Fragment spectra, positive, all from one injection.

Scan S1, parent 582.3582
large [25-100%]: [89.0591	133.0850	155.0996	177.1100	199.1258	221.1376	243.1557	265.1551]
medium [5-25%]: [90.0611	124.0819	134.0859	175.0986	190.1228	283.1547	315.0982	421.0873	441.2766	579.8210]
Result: Small ions: 89.0591 C4H9O2+. Observed at 215 s.

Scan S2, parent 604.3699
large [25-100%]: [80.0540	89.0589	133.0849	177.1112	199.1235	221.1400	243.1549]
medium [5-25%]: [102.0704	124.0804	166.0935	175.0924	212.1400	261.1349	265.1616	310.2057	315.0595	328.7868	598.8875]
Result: Tentative composition C30H54NO11+. A better scan would help confirm this. Confidence 0.85. Observed at 217 s.
Annotated peaks: 89.0589 C4H9O2+; 133.0849 C6H13O3+; 177.1112 C8H17O4+; 221.1400 C13H19NO2+•; 261.1349 C15H19NO3+•; 315.0595 C12H13NO9+•

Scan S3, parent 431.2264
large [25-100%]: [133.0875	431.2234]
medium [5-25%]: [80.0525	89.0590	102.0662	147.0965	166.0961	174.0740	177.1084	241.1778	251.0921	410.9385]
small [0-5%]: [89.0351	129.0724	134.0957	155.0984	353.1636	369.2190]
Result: Tentative composition C19H36NaO9+. This ion alone may not settle the call. Observed at 219 s.

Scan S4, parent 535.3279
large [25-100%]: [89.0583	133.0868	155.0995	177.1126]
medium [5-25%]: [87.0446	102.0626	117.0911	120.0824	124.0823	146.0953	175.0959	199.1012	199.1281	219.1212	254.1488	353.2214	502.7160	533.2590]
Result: Small ions: 146.0953 C10H12N+, 117.0911 C6H13O2+, 87.0446 C4H7O2+. Observed at 230 s.

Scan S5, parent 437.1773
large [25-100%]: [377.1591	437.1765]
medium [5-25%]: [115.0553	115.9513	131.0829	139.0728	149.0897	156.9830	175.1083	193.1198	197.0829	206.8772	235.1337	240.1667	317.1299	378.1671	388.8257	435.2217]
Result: Tentative composition C20H30NaO9+. Observed at 253 s.

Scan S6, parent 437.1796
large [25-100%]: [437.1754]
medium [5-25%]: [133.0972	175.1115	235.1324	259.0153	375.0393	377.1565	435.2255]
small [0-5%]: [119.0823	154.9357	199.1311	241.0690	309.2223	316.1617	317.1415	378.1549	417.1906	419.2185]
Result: Composition C20H30NaO9+; not identified further. A better scan would help confirm this. Observed at 254 s.

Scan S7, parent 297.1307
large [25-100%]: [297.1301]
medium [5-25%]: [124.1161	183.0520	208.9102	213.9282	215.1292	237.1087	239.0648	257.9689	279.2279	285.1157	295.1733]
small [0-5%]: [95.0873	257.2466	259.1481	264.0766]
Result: Composition C13H22NaO6+; not identified further. A better scan would help confirm this. Observed at 255 s.

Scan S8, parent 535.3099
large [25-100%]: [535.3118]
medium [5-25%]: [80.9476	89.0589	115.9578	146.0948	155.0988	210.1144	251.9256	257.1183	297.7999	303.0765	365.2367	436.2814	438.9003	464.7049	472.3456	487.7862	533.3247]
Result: Tentative composition C24H48NaO11+. This ion alone may not settle the call. Observed at 256 s.

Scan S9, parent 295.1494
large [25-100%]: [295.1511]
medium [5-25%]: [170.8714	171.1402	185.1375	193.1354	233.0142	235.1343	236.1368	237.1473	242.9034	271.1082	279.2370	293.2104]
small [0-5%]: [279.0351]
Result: Tentative composition C14H24NaO5+. A better scan would help confirm this. Observed at 269 s.

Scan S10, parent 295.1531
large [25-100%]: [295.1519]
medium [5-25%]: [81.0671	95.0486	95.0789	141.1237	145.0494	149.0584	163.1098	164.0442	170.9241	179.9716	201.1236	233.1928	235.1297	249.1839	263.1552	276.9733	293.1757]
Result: Tentative composition C14H24NaO5+. A better scan would help confirm this. Observed at 270 s.

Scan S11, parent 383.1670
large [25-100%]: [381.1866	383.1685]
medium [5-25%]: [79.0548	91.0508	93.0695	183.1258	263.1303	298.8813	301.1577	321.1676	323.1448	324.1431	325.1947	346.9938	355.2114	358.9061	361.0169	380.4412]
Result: Tentative composition C17H28NaO8+. Observed at 274 s.

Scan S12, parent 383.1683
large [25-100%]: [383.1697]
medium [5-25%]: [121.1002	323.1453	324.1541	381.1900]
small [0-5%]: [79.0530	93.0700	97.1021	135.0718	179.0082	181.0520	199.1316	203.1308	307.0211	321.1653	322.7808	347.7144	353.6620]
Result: Mass differences fit C2H4O2 to 323.1453. Small ions: 121.1002 C9H13+, 93.0700 C7H9+. Observed at 276 s.

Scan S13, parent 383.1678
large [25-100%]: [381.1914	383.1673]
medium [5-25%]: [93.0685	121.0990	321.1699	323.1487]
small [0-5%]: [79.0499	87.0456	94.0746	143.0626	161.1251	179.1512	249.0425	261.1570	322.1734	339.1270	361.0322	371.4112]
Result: Tentative composition C17H28NaO8+. Observed at 277 s.

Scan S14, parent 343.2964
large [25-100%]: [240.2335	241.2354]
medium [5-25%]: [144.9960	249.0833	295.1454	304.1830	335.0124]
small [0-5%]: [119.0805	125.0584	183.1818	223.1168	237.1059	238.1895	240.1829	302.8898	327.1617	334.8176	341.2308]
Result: Composition C19H39N2O3+; not identified further. A better scan would help confirm this. Observed at 278 s.

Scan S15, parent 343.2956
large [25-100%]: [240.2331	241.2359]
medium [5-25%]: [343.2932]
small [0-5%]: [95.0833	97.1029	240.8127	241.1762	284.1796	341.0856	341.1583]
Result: Composition C19H39N2O3+; not identified further. Likely class: Carboxylic acids and derivatives. A better scan would help confirm this. Confidence 0.92. Observed at 280 s.
Annotated peaks: 240.2331 C15H30NO+; 343.2932 C19H39N2O3+ (precursor)

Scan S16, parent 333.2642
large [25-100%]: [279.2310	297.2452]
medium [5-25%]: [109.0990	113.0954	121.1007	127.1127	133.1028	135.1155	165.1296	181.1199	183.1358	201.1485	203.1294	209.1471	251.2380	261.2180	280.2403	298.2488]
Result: Ion C18H37O5+, likely [M+H]+ of C18H36O5; structure open. A better scan would help confirm this. Confidence 0.80. Observed at 284 s.
Annotated peaks: 113.0954 C7H13O+; 121.1007 C9H13+; 201.1485 C11H21O3+; 251.2380 C17H31O+ (CH6O4 lost); 279.2310 C18H31O2+ (3 H2O lost)

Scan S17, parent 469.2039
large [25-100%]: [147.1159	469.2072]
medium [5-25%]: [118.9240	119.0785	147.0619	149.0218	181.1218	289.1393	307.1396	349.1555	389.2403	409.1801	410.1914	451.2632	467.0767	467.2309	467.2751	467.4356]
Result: Mass differences fit C6H12O6 to 289.1393. Small ions: 147.1159 C11H15+. Observed at 290 s.

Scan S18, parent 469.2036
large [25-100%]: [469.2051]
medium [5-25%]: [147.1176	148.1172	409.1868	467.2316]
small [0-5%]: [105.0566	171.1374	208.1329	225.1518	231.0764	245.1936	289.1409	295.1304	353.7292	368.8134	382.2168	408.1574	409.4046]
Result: Tentative composition C21H34NaO10+. A better scan would help confirm this. Observed at 291 s.

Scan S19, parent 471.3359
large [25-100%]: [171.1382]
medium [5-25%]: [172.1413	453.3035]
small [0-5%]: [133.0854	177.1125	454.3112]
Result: Small ions: 171.1382 C10H19O2+. Candidate ion formulas, none certain: C24H47N4O3S+, score 0.35. Observed at 294 s.

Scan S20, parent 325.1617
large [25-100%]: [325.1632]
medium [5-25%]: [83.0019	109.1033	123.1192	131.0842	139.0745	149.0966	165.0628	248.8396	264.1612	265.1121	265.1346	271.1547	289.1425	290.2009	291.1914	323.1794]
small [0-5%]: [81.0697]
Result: Tentative composition C15H26NaO6+. A better scan would help confirm this. Observed at 294 s.

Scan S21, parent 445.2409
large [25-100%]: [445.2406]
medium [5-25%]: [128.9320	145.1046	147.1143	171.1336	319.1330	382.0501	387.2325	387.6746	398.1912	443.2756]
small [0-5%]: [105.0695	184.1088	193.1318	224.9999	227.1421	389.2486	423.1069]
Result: Composition C20H38NaO9+; not identified further. A better scan would help confirm this. Observed at 297 s.

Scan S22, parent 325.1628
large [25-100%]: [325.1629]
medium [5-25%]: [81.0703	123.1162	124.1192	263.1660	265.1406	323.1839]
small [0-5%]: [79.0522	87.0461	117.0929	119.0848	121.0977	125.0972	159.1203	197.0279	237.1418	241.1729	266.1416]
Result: Tentative composition C15H26NaO6+. A better scan would help confirm this. Confidence 0.80. Observed at 299 s.
Annotated peaks: 81.0703 C6H9+; 119.0848 C9H11+; 123.1162 C9H15+; 265.1406 C13H22NaO4+ (C2H4O2 lost); 325.1629 C15H26NaO6+ (precursor)

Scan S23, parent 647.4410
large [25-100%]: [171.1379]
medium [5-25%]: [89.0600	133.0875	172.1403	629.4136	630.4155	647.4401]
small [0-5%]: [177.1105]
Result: Small ions: 171.1379 C10H19O2+, 89.0600 C4H9O2+. Observed at 300 s.

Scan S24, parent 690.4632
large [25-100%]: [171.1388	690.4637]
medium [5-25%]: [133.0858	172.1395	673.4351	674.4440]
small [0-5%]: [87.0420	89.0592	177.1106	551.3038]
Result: Composition C32H68NO14+; not identified further. A better scan would help confirm this. Observed at 300 s.

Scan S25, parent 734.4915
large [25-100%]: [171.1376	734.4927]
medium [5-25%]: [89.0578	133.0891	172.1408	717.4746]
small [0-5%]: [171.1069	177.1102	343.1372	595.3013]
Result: Tentatively CCCCCCCC(=O)OCCOCCOCCOCCOCCOCCOCCOCCOCCOCCOCCOCCOCCO (C34H68O15, [M+NH4]+). A better scan would help confirm this. Confidence 0.66. Observed at 301 s.
Annotated peaks: 171.1376 C10H19O2+; 343.1372 C16H23O8+; 734.4927 C34H72NO15+ (precursor)
Structure candidates for C34H68O15 [M+NH4]+, most likely first: CCCCCCCC(=O)OCCOCCOCCOCCOCCOCCOCCOCCOCCOCCOCCOCCOCCO: 66%; CCCCC(CC)C(=O)OCCOCCOCCOCCOCCOCCOCCOCCOCCOCCOCCOCCOCCO: 3%; not listed: 31%

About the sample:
Source: Homo sapiens
Mass spectrometer: maXis impact HD
Extract: 90% ethanol-water
Method: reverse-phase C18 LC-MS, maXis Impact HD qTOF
Material: stool (fecal swab)
Dataset: American Gut Phase 1 - Metabolomics
